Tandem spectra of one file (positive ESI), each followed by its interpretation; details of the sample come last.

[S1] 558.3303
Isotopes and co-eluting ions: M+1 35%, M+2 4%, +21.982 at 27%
Top [> 70 %] at m/z 360.1927 [C19H26N3O4+].
High [30–70 %] at m/z 70.0654 [C4H8N+]; 263.1398 [C14H19N2O3+].
Low [≤ 10 %] at m/z 72.0810 [C4H10N+]; 98.0603; 126.0554 [C6H8NO2+]; 171.1501 [C9H19N2O+]; 195.1130; 199.1447; 360.1407.
Interpretation: Likely CC(C)C(N)C(=O)NC(C(=O)N1CCCC1C(=O)N1CCCC1C(=O)NC(Cc1ccccc1)C(=O)O)C(C)C or a close isomer (C29H43N5O6, [M+H]+). Likely class: Polypeptides. Observed at 6.7 min. CE 30.
Chance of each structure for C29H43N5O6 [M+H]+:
  CC(C)C(N)C(=O)NC(C(=O)N1CCCC1C(=O)N1CCCC1C(=O)NC(Cc1ccccc1)C(=O)O)C(C)C (0.78)
  something else (0.22)

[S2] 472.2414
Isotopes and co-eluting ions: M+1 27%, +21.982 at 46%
Top [> 70 %] at m/z 70.0653 [C4H8N+]; 208.1088 [C10H14N3O2+]; 454.2309 [C20H32N5O7+].
High [30–70 %] at m/z 102.0552 [C4H8NO2+]; 180.1137 [C9H14N3O+]; 181.0978 [C9H13N2O2+]; 183.1134 [C9H15N2O2+]; 209.0931 [C10H13N2O3+]; 229.1190 [C10H17N2O4+].
Mid [10–30 %] at m/z 338.1360 [C15H20N3O6+].
Interpretation: Ion C20H34N5O8+, likely [M+H]+ of C20H33N5O8; structure open. Observed at 8.5 min. CE 30.
Chance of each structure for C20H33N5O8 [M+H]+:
  CC(C)C(NC(=O)C(CCC(=O)O)NC(=O)C1CCCN1C(=O)C(N)CCC(N)=O)C(=O)O (in silico) (0.13)
  CC(C)C(NC(=O)C(CCC(=O)O)NC(=O)C(CCC(N)=O)NC(=O)C1CCCN1)C(=O)O (in silico) (0.03)
  something else (0.84)

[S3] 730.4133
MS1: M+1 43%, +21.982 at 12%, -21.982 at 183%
Top [> 70 %] at m/z 730.4126 [C34H57N7NaO9+ (precursor)].
High [30–70 %] at m/z 686.3860 [C32H53N7NaO8+].
Mid [10–30 %] at m/z 446.2735; 589.3334 [C27H46N6NaO7+].
Low [≤ 10 %] at m/z 347.2067; 433.2462; 492.2799; 573.3430; 629.3619; 633.3638.
Interpretation: Likely CC(C)C(NC(=O)C(NC(=O)C1CCCN1C(=O)C(N)C(C)O)C(C)C)C(=O)NC(C(=O)N1CCCC1C(=O)N1CCCC1C(=O)O)C(C)C or a close isomer (C34H57N7O9, [M+Na]+). Likely class: Polypeptides. This ion alone may not settle the call. Observed at 7.6 min. CE 30.

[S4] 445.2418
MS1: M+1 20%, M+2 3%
Top [> 70 %] at m/z 132.0772 [C4H10N3O2+]; 314.1720 [C14H24N3O5+].
High [30–70 %] at m/z 217.1191 [C9H17N2O4+].
Mid [10–30 %] at m/z 70.0654 [C4H8N+].
Low [≤ 10 %] at m/z 90.0552 [C3H8NO2+]; 126.0554; 195.1133; 199.1077; 245.1141 [C10H17N2O5+]; 314.2035.
Interpretation: Tentative composition C18H33N6O7+. This ion alone may not settle the call. Observed at 8.2 min. CE 30.

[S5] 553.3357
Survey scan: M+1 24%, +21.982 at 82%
Top [> 70 %] at m/z 326.2084 [C16H28N3O4+].
High [30–70 %] at m/z 229.1554 [C11H21N2O3+].
Mid [10–30 %] at m/z 70.0654 [C4H8N+]; 200.1401 [C9H18N3O2+].
Low [≤ 10 %] at m/z 86.0967 [C5H12N+]; 126.0554; 155.1180; 195.1137; 228.1343 [C10H18N3O3+]; 325.1874.
Interpretation: Tentatively CCC(C)C(NC(=O)C(N)CC(N)=O)C(=O)N1CCCC1C(=O)N1CCCC1C(=O)NC(CC(C)C)C(=O)O or a related isomer (C26H44N6O7, [M+H]+). Likely class: Polypeptides. Observed at 7.0 min. CE 30.
Chance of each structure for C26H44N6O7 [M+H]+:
  CCC(C)C(NC(=O)C(N)CC(N)=O)C(=O)N1CCCC1C(=O)N1CCCC1C(=O)NC(CC(C)C)C(=O)O (0.30)
  CCC(C)C(NC(=O)C1CCCN1C(=O)C1CCCN1C(=O)C(NC(=O)C(N)CC(N)=O)C(C)CC)C(=O)O (in silico) (0.10)
  something else (0.60)

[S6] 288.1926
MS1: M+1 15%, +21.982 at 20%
Top [> 70 %] at m/z 86.0966 [C5H12N+].
Mid [10–30 %] at m/z 171.1134 [C8H15N2O2+]; 175.1085 [C7H15N2O3+].
Low [≤ 10 %] at m/z 69.0701 [C5H9+]; 72.0810 [C4H10N+]; 118.0866 [C5H12NO2+]; 129.1025 [C6H13N2O+]; 143.1183; 201.9900; 288.1926 [C13H26N3O4+ (precursor)].
Interpretation: Tentatively Ile-Gly-Val, CCC(C)C(N)C(=O)NCC(=O)NC(C(=O)O)C(C)C or a related isomer (C13H25N3O4, [M+H]+). Likely class: Polypeptides. Observed at 7.4 min. CE 30.
Chance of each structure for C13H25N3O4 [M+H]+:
  Ile-Gly-Val, CCC(C)C(N)C(=O)NCC(=O)NC(C(=O)O)C(C)C (0.57)
  Leu-Gly-Val, CC(C)CC(N)C(=O)NCC(=O)NC(C(=O)O)C(C)C (0.06)
  something else (0.37)

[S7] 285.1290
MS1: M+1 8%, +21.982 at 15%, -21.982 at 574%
Top [> 70 %] at m/z 136.0485 [C4H7N3NaO+]; 154.0591 [C4H9N3NaO2+].
Low [≤ 10 %] at m/z 197.8389.
Interpretation: [2M+Na]+ of C4H9N3O2; best candidate, uncertain: Creatine, CN(CC(=O)O)C(=N)N. Likely class: Carboxylic acids and derivatives. This ion alone may not settle the call. Observed at 8.2 min. CE 30.

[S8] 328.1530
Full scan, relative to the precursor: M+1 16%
Top [> 70 %] at m/z 104.1073 [C5H14NO+]; 184.0739 [C5H15NO4P+].
Mid [10–30 %] at m/z 86.0967 [C5H12N+]; 328.1533 [C12H27NO7P+ (precursor)].
Low [≤ 10 %] at m/z 60.0812; 70.0655 [C4H8N+]; 125.0003 [C2H6O4P+]; 145.0861 [C7H13O3+]; 231.1619; 310.1413 [C12H25NO6P+].
Interpretation: A weak lead: LPC 4:0, C12H26NO7P, [M+H]+. Observed at 7.0 min. CE 30.

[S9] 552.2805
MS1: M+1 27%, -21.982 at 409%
Top [> 70 %] at m/z 552.2807 [C27H39N5NaO6+ (precursor)].
High [30–70 %] at m/z 439.1964 [C21H28N4NaO5+].
Mid [10–30 %] at m/z 342.1427.
Low [≤ 10 %] at m/z 138.0752; 195.0742; 296.1382 [C15H19N3NaO2+]; 300.1385; 324.1328 [C16H19N3NaO3+]; 438.2085; 439.0920.
Interpretation: Tentatively CC(C)CC(NC(=O)C1CCCN1C(=O)C(Cc1ccccc1)NC(=O)C1CCCN1C(=O)CN)C(=O)O or a related isomer (C27H39N5O6, [M+Na]+). Likely class: Polypeptides. Observed at 6.8 min. CE 30.
Chance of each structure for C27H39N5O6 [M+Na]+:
  CCC(C)C(NC(=O)C1CCCN1C(=O)C(Cc1ccccc1)NC(=O)C1CCCN1C(=O)CN)C(=O)O (0.30)
  CC(C)CC(NC(=O)C1CCCN1C(=O)C(Cc1ccccc1)NC(=O)C1CCCN1C(=O)CN)C(=O)O (0.19)
  something else (0.51)

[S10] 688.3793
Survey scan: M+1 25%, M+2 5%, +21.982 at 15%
Top [> 70 %] at m/z 110.0715 [C5H8N3+]; 213.1238 [C10H17N2O3+]; 266.1255 [C11H16N5O3+].
High [30–70 %] at m/z 155.0931 [C6H11N4O+]; 249.0988 [C11H13N4O3+]; 476.2623 [C22H34N7O5+]; 688.3788 [C32H50N9O8+ (precursor)].
Mid [10–30 %] at m/z 70.0653 [C4H8N+]; 423.2613 [C21H35N4O5+].
Low [≤ 10 %] at m/z 248.1143.
Interpretation: Ion C32H50N9O8+, likely [M+H]+ of C32H49N9O8; structure open. Likely class: Polypeptides. Observed at 8.7 min. CE 30.

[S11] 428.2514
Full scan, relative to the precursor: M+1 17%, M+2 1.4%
Top [> 70 %] at m/z 70.0653 [C4H8N+]; 183.1497 [C10H19N2O+]; 200.1035 [C8H14N3O3+].
High [30–70 %] at m/z 201.0875 [C8H13N2O4+]; 211.1446 [C11H19N2O2+]; 218.1142 [C8H16N3O4+]; 428.2516 [C19H34N5O6+ (precursor)].
Mid [10–30 %] at m/z 86.0966 [C5H12N+]; 101.0713 [C4H9N2O+]; 339.2035 [C16H27N4O4+].
Interpretation: Tentatively CCC(C)C(NC(=O)C1CCCN1)C(=O)NC(CCC(N)=O)C(=O)NC(C)C(=O)O or a related isomer (C19H33N5O6, [M+H]+). Likely class: Polypeptides. Observed at 8.0 min. CE 30.
Chance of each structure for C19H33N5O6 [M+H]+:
  CCC(C)C(NC(=O)C1CCCN1)C(=O)NC(CCC(N)=O)C(=O)NC(C)C(=O)O (0.24)
  CC(C)CC(NC(=O)C1CCCN1)C(=O)NC(CCC(N)=O)C(=O)NC(C)C(=O)O (0.13)
  something else (0.63)

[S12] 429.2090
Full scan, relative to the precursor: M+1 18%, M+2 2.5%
Top [> 70 %] at m/z 204.0873 [C8H14NO5+].
High [30–70 %] at m/z 138.0553 [C7H8NO2+]; 168.0660 [C8H10NO3+]; 186.0764 [C8H12NO4+]; 222.0980 [C8H16NO6+].
Mid [10–30 %] at m/z 126.0553 [C6H8NO2+]; 366.1398 [C14H24NO10+].
Low [≤ 10 %] at m/z 144.0660 [C6H10NO3+]; 205.0909; 384.1513 [C14H26NO11+].
Interpretation: Ion C16H33N2O11+, likely [M+NH4]+ of C16H29NO11; structure open. Observed at 8.4 min. CE 30.

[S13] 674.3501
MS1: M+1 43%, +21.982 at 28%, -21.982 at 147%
Top [> 70 %] at m/z 674.3502 [C30H49N7NaO9+ (precursor)].
Mid [10–30 %] at m/z 573.3024 [C26H42N6NaO7+]; 612.3494 [C29H47N7NaO6+]; 656.3398 [C30H47N7NaO8+]; 657.3233 [C30H46N6NaO9+].
Low [≤ 10 %] at m/z 333.1905 [C15H26N4NaO3+]; 476.2509 [C23H34N5O6+]; 555.2910 [C26H40N6NaO6+]; 556.2743; 594.3350 [C26H47N6NaO8+•].
Interpretation: Tentative composition C30H49N7NaO9+. Observed at 8.3 min. CE 30.

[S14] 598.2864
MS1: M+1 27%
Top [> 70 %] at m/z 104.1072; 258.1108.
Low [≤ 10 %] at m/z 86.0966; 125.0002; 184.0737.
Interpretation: By mass alone: 104.1072 C5H14NO+. Often a marker: 104.1072 (choline); isomers are possible. Formula: undetermined. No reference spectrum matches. Observed at 8.7 min. CE 30.

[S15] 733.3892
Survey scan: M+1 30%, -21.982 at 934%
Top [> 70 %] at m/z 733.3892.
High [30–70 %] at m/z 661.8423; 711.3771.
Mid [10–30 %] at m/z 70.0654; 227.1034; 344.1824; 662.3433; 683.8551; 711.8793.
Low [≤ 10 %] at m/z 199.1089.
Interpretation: By mass alone: 70.0654 C4H8N+. Often a marker: 70.0654 (proline immonium); isomers are possible. Formula: undetermined. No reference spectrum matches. Observed at 7.4 min. CE 30.

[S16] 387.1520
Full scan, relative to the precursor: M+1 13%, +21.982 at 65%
Top [> 70 %] at m/z 147.0768 [C5H11N2O3+].
High [30–70 %] at m/z 84.0446 [C4H6NO+]; 130.0502 [C5H8NO3+].
Mid [10–30 %] at m/z 101.0713 [C4H9N2O+]; 102.0552 [C4H8NO2+]; 195.0770 [C9H11N2O3+]; 241.0825 [C10H13N2O5+].
Low [≤ 10 %] at m/z 167.0821 [C8H11N2O2+]; 213.0872 [C9H13N2O4+]; 258.1088 [C10H16N3O5+].
Interpretation: Ion formula C15H23N4O8+; adduct and structure open. Observed at 8.5 min. CE 30.
Chance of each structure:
  Glu-Glu-Gln, NC(=O)CCC(NC(=O)C(CCC(=O)O)NC(=O)C(N)CCC(=O)O)C(=O)O as [M+H-H2O]+ (0.20)
  NC(=O)CCC(NC(=O)C(CCC(=O)O)NC(=O)C1CCC(=O)N1)C(=O)O as [M+H]+ (in silico) (0.09)
  something else (0.71)

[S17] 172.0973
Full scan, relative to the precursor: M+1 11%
Top [> 70 %] at m/z 114.0553 [C5H8NO2+].
Mid [10–30 %] at m/z 172.0972 [C8H14NO3+ (precursor)].
Low [≤ 10 %] at m/z 68.0497 [C4H6N+].
Interpretation: Ion C8H14NO3+, likely [M+H]+ of C8H13NO3; structure open. Likely class: Carboxylic acids and derivatives. Observed at 7.2 min. CE 30.
Chance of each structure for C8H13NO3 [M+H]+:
  CC(=O)CC1CCC(C(=O)O)N1 (in silico) (0.22)
  something else (0.78)

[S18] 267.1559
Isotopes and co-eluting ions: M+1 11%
Top [> 70 %] at m/z 204.0873 [C8H14NO5+].
High [30–70 %] at m/z 144.0660 [C6H10NO3+]; 186.0766 [C8H12NO4+].
Mid [10–30 %] at m/z 126.0552 [C6H8NO2+]; 138.0553 [C7H8NO2+]; 168.0657 [C8H10NO3+]; 222.0979 [C8H16NO6+].
Low [≤ 10 %] at m/z 60.0446 [C2H6NO+]; 98.0605; 204.1095.
Interpretation: [M+NH4]+ of C10H19NO6; best candidate, uncertain: CCOC1OC(CO)C(O)C(O)C1NC(C)=O. Likely class: Organooxygen compounds. Observed at 7.3 min. CE 30.
Chance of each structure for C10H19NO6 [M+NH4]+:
  CCOC1OC(CO)C(O)C(O)C1NC(C)=O (0.56)
  something else (0.44)

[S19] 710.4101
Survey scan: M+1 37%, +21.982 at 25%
Top [> 70 %] at m/z 72.0810 [C4H10N+]; 215.1396 [C10H19N2O3+].
High [30–70 %] at m/z 70.0653 [C4H8N+]; 86.0966 [C5H12N+]; 272.1612 [C12H22N3O4+]; 478.2663; 710.4112 [C33H56N7O10+ (precursor)].
Mid [10–30 %] at m/z 280.1660 [C14H22N3O3+]; 385.2456 [C18H33N4O5+]; 496.2766 [C23H38N5O7+].
Interpretation: Likely CC(C)CC(NC(=O)C(NC(=O)C1CCCN1C(=O)C(N)CCC(=O)O)C(C)C)C(=O)NCC(=O)N1CCCC1C(=O)NC(C(=O)O)C(C)C or a close isomer (C33H55N7O10, [M+H]+). Observed at 7.7 min. CE 30.
Chance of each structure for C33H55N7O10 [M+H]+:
  CC(C)CC(NC(=O)C(NC(=O)C1CCCN1C(=O)C(N)CCC(=O)O)C(C)C)C(=O)NCC(=O)N1CCCC1C(=O)NC(C(=O)O)C(C)C (0.73)
  something else (0.27)

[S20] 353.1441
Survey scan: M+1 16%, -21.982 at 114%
Top [> 70 %] at m/z 353.1440 [C13H22N4NaO6+ (precursor)].
High [30–70 %] at m/z 234.0856 [C9H13N3NaO3+].
Mid [10–30 %] at m/z 155.0430 [C4H8N2NaO3+]; 252.0963 [C9H15N3NaO4+]; 291.1431 [C12H20N4NaO3+].
Low [≤ 10 %] at m/z 142.0481; 291.1076 [C11H16N4NaO4+]; 309.1173 [C11H18N4NaO5+]; 317.1243; 335.1340 [C13H20N4NaO5+].
Interpretation: Tentative composition C13H22N4NaO6+. Observed at 9.0 min. CE 30.

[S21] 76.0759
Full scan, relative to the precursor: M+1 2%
Top [> 70 %] at m/z 58.0655 [C3H8N+].
Low [≤ 10 %] at m/z 53.0027; 59.0495; 76.0759 [C3H10NO+ (precursor)].
Interpretation: [M+H]+ of C3H9NO, probably 1-Amino-2-propanol, CC(O)CN. Likely class: Organonitrogen compounds. Observed at 6.7 min. CE 30.
Chance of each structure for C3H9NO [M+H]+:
  1-Amino-2-propanol, CC(O)CN (0.73)
  3-Amino-1-propanol, NCCCO (0.08)
  Alaninol, CC(N)CO (0.06)
  something else (0.13)

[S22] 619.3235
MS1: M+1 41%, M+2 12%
Top [> 70 %] at m/z 619.3236 [C28H48KN6O7+ (precursor)].
Mid [10–30 %] at m/z 520.2547 [C23H39KN5O6+].
Low [≤ 10 %] at m/z 154.8250; 154.9845; 197.0604 [C13H9O2+]; 304.1659 [C16H22N3O3+]; 420.3243; 423.1981 [C13H32KN6O7+]; 561.7349; 582.5106.
Interpretation: Tentatively CC(C)CC(NC(=O)C(NC(=O)C1CCCN1)C(C)C)C(=O)NCC(=O)N1CCCC1C(=O)NC(C(=O)O)C(C)C or a related isomer (C28H48N6O7, [M+K]+). Likely class: Polypeptides. This ion alone may not settle the call. Observed at 6.6 min. CE 30.

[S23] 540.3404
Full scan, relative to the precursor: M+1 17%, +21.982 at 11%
Top [> 70 %] at m/z 70.0654 [C4H8N+]; 427.2560 [C20H35N4O6+].
High [30–70 %] at m/z 86.0966 [C5H12N+]; 183.1497 [C10H19N2O+]; 211.1448 [C11H19N2O2+].
Mid [10–30 %] at m/z 98.0604 [C5H8NO+]; 126.0555 [C6H8NO2+]; 308.1987 [C18H28O4+•]; 330.2030 [C15H28N3O5+]; 540.3435 [C26H46N5O7+ (precursor)].
Interpretation: Tentatively CCC(C)C(N)C(=O)N1CCCC1C(=O)N1CCCC1C(=O)NC(CC(C)C)C(=O)NC(C(=O)O)C(C)O or a related isomer (C26H45N5O7, [M+H]+). Likely class: Polypeptides. Observed at 6.8 min. CE 30.
Chance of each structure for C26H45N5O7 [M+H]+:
  CCC(C)C(N)C(=O)N1CCCC1C(=O)N1CCCC1C(=O)NC(CC(C)C)C(=O)NC(C(=O)O)C(C)O (0.28)
  CCC(C)C(N)C(=O)N1CCCC1C(=O)N1CCCC1C(=O)NC(C(=O)NC(C(=O)O)C(C)O)C(C)CC (in silico) (0.03)
  CC(C)CC(N)C(=O)N1CCCC1C(=O)N1CCCC1C(=O)NC(CC(C)C)C(=O)NC(C(=O)O)C(C)O (in silico) (0.03)
  something else (0.66)

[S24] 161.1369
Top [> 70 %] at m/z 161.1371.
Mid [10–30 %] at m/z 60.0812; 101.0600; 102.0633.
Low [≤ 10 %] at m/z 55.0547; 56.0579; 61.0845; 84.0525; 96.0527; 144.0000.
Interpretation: Ion formula C8H18NO2+; adduct and structure open. The selected precursor is its M+1 isotope peak. Observed at 6.8 min. CE 30.

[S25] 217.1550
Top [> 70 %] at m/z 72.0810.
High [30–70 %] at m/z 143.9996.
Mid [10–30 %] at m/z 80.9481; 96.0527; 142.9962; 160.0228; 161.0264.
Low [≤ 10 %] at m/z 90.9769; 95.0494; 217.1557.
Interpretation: Ion C10H21N2O3+, likely [M+H]+ of C10H20N2O3; structure open. The spectrum may be mixed. Observed at 7.5 min. CE 30.

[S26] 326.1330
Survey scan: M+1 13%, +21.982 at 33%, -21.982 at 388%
Top [> 70 %] at m/z 326.1329 [C12H21N3NaO6+ (precursor)].
High [30–70 %] at m/z 156.0271 [C4H7NNaO4+].
Low [≤ 10 %] at m/z 164.0691; 165.1007; 193.0953; 211.1057 [C8H16N2NaO3+]; 307.1795; 308.1209.
Interpretation: Tentative composition C12H21N3NaO6+. Observed at 8.1 min. CE 30.

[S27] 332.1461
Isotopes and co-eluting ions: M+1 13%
Top [> 70 %] at m/z 70.0653 [C4H8N+].
Mid [10–30 %] at m/z 157.0975 [C7H13N2O2+]; 185.0926 [C8H13N2O3+]; 235.0931 [C8H15N2O6+]; 332.1459 [C13H22N3O7+ (precursor)].
Low [≤ 10 %] at m/z 60.0447; 148.0607 [C5H10NO4+]; 167.0822; 217.0828; 245.1138 [C10H17N2O5+].
Interpretation: Tentatively Pro-Ser-Glu, O=C(O)CCC(NC(=O)C(CO)NC(=O)C1CCCN1)C(=O)O or a related isomer (C13H21N3O7, [M+H]+). Observed at 9.0 min. CE 30.
Chance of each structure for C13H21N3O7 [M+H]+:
  Pro-Ser-Glu, O=C(O)CCC(NC(=O)C(CO)NC(=O)C1CCCN1)C(=O)O (0.62)
  something else (0.38)

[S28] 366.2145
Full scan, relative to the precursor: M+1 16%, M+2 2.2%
Top [> 70 %] at m/z 110.0716 [C5H8N3+]; 223.1560 [C11H19N4O+]; 251.1509 [C12H19N4O2+].
Mid [10–30 %] at m/z 70.0653 [C4H8N+]; 138.0667 [C6H8N3O+]; 178.1343 [C10H16N3+]; 229.1553 [C11H21N2O3+]; 330.1931 [C17H24N5O2+]; 348.2037 [C17H26N5O3+]; 366.2148 [C17H28N5O4+ (precursor)].
Interpretation: Ion C17H28N5O4+, likely [M+H]+ of C17H27N5O4; structure open. Likely class: Carboxylic acids and derivatives. Observed at 8.2 min. CE 30.
Chance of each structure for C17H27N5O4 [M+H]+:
  CCC(C)C(NC(=O)C(N)Cc1cnc[nH]1)C(=O)N1CCCC1C(=O)O (0.17)
  CC(C)CC(NC(=O)C(N)Cc1cnc[nH]1)C(=O)N1CCCC1C(=O)O (0.16)
  something else (0.67)

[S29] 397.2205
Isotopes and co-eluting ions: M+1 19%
Top [> 70 %] at m/z 110.0716 [C5H8N3+]; 223.1560 [C11H19N4O+].
High [30–70 %] at m/z 251.1510 [C12H19N4O2+]; 397.2205 [C17H29N6O5+ (precursor)].
Mid [10–30 %] at m/z 86.0966 [C5H12N+]; 138.0666 [C6H8N3O+]; 147.0768 [C5H11N2O3+]; 178.1344 [C10H16N3+]; 260.1613 [C11H22N3O4+].
Low [≤ 10 %] at m/z 206.1293 [C11H16N3O+].
Interpretation: Tentatively CC(C)CC(NC(=O)C(N)Cc1cnc[nH]1)C(=O)NC(CCC(N)=O)C(=O)O or a related isomer (C17H28N6O5, [M+H]+). Likely class: Polypeptides. Observed at 9.0 min. CE 30.
Chance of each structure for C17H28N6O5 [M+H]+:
  CC(C)CC(NC(=O)C(N)Cc1cnc[nH]1)C(=O)NC(CCC(N)=O)C(=O)O (0.10)
  CCC(C)C(NC(=O)C(N)Cc1cnc[nH]1)C(=O)NC(CCC(N)=O)C(=O)O (0.04)
  something else (0.86)

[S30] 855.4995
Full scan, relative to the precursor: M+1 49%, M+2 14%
Top [> 70 %] at m/z 360.1928 [C19H26N3O4+].
High [30–70 %] at m/z 263.1399 [C14H19N2O3+]; 496.3141.
Mid [10–30 %] at m/z 70.0654 [C4H8N+]; 72.0810 [C4H10N+]; 197.1291 [C10H17N2O2+]; 296.1977 [C15H26N3O3+]; 298.1770 [C14H24N3O4+]; 397.2456 [C19H33N4O5+]; 855.5006 [C43H67N8O10+ (precursor)].
Interpretation: Tentatively CC(C)C(NC(=O)C(NC(=O)C1CCCN1C(=O)C(N)C(C)O)C(C)C)C(=O)NC(C(=O)N1CCCC1C(=O)N1CCCC1C(=O)NC(Cc1ccccc1)C(=O)O)C(C)C or a related isomer (C43H66N8O10, [M+H]+). Likely class: Polypeptides. Observed at 6.9 min. CE 30.
Chance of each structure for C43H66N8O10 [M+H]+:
  CC(C)C(NC(=O)C(NC(=O)C1CCCN1C(=O)C(N)C(C)O)C(C)C)C(=O)NC(C(=O)N1CCCC1C(=O)N1CCCC1C(=O)NC(Cc1ccccc1)C(=O)O)C(C)C (0.51)
  something else (0.49)

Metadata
Source: Homo sapiens
Acquired on: Thermo Q Exactive Plus Orbitrap
Material: jejunum lumen supernatant
Time: time point 17
Method: HILIC, positive mode
Run details: factor: Time point 17
Study: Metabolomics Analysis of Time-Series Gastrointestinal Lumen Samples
